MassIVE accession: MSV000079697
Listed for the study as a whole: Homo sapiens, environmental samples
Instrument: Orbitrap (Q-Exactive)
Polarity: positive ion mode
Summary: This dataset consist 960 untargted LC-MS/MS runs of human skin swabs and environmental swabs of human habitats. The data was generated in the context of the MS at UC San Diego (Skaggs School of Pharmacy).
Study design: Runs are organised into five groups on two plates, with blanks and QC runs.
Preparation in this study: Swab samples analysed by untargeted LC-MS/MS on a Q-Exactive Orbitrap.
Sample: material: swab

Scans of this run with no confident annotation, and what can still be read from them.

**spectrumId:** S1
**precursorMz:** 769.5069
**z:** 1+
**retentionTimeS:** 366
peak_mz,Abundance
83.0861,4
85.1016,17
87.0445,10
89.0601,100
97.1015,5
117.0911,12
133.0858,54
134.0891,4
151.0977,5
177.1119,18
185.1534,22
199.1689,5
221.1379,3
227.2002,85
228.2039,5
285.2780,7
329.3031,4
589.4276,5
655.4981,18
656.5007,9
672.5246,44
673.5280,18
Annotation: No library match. Formula: undetermined. By mass alone: 117.0911 C6H13O2+, 97.1015 C7H13+, 89.0601 C4H9O2+, 87.0445 C4H7O2+, 85.1016 C6H13+. Commonly read as 89.0601 (polyethylene glycol unit), though other structures fit.

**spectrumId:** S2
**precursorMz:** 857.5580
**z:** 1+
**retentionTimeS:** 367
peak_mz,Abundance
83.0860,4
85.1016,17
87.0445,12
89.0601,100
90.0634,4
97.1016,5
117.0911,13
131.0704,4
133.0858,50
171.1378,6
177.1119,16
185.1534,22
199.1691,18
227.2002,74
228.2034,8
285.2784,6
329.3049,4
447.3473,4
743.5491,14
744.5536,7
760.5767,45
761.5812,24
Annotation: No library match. Formula: undetermined. By mass alone: 117.0911 C6H13O2+, 89.0601 C4H9O2+, 87.0445 C4H7O2+, 85.1016 C6H13+. Commonly read as 89.0601 (polyethylene glycol unit), though other structures fit.

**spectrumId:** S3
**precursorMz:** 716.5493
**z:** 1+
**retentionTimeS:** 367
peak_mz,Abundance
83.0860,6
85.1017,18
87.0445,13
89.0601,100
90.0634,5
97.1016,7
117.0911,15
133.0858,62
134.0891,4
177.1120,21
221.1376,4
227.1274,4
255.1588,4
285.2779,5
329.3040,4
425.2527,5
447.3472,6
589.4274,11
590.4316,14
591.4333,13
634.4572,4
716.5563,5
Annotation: [M+NH4]+ of C36H74O12; a weak lead is CCCCCCCCCCCCCCOCCOCCOCCOCCOCCOCCOCCOCCOCCOCCOCCO or something close to it. Class: Organooxygen compounds.
Possible structures for C36H74O12 [M+NH4]+ (probability): CCCCCCCCCCCCCCOCCOCCOCCOCCOCCOCCOCCOCCOCCOCCOCCO 0.66; not listed 0.34
Peak formulas, by exact mass: 716.5563: C36H78NO12+ (precursor); 285.2779: C18H37O2+; 255.1588: C14H23O4+; 227.1274: C12H19O4+; 221.1376: C10H21O5+; 177.1120: C8H17O4+; 117.0911: C6H13O2+; 97.1016: C7H13+; 89.0601: C4H9O2+; 87.0445: C4H7O2+; 85.1017: C6H13+; 83.0860: C6H11+

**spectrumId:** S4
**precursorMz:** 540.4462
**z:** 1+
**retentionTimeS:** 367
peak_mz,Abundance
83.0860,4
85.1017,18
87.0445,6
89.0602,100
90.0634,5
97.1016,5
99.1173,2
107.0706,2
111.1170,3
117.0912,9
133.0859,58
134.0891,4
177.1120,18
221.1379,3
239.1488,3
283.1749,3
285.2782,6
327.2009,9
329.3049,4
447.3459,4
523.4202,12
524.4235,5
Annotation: [M+NH4]+ of C28H58O8; a weak lead is CCCCCCCCCCCCCCOCCOCCOCCOCCOCCOCCOCCO or something close to it. Class: Organooxygen compounds.
Possible structures for C28H58O8 [M+NH4]+ (probability): CCCCCCCCCCCCCCOCCOCCOCCOCCOCCOCCOCCO 0.53; not listed 0.47
Peak formulas, by exact mass: 523.4202: C28H59O8+; 327.2009: C14H31O8+; 285.2782: C18H37O2+; 117.0912: C6H13O2+; 97.1016: C7H13+; 87.0445: C4H7O2+; 85.1017: C6H13+; 83.0860: C6H11+

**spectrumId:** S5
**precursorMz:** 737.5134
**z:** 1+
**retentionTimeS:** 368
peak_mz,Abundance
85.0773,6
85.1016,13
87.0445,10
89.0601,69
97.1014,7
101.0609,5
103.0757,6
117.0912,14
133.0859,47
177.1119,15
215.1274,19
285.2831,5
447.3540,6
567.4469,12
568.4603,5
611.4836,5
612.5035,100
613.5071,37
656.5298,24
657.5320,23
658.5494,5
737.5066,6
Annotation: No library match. Formula: undetermined. By mass alone: 117.0912 C6H13O2+, 103.0757 C5H11O2+, 97.1014 C7H13+, 89.0601 C4H9O2+, 87.0445 C4H7O2+, 85.1016 C6H13+. Commonly read as 89.0601 (polyethylene glycol unit), though other structures fit.

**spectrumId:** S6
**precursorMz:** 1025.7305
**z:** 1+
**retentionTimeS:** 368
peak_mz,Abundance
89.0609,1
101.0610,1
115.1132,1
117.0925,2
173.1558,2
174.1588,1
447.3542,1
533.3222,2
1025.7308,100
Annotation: Best ion formula, uncertain: C52H106NaO17+. This ion alone may not settle the call.

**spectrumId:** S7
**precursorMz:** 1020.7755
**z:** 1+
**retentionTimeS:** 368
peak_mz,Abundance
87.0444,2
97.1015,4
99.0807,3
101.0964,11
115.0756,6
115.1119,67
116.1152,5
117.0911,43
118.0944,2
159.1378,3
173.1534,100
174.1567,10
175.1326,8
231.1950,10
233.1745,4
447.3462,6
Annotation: Best ion formula, uncertain: C52H110NO17+.
Possible structures for C52H106O17 [M+NH4]+ (probability): CCCCOCC(C)OCC(C)OCC(C)OCC(C)OCC(C)OCC(C)OCC(C)OCC(C)OCC(C)OCC(C)OCC(C)OCC(C)OCC(C)OCC(C)OCC(C)OCC(C)O 0.48; not listed 0.52
Peak formulas, by exact mass: 447.3462: C28H47O4+; 233.1745: C12H25O4+; 231.1950: C13H27O3+; 175.1326: C9H19O3+; 173.1534: C10H21O2+; 117.0911: C6H13O2+; 115.1119: C7H15O+; 115.0756: C6H11O2+; 101.0964: C6H13O+

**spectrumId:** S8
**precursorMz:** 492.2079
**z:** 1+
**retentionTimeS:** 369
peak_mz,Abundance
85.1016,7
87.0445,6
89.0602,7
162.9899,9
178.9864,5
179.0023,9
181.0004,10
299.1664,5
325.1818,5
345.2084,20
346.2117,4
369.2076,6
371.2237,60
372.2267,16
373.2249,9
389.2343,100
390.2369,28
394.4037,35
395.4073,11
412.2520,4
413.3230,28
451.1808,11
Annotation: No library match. Formula: undetermined. By mass alone: 89.0602 C4H9O2+, 87.0445 C4H7O2+, 85.1016 C6H13+.
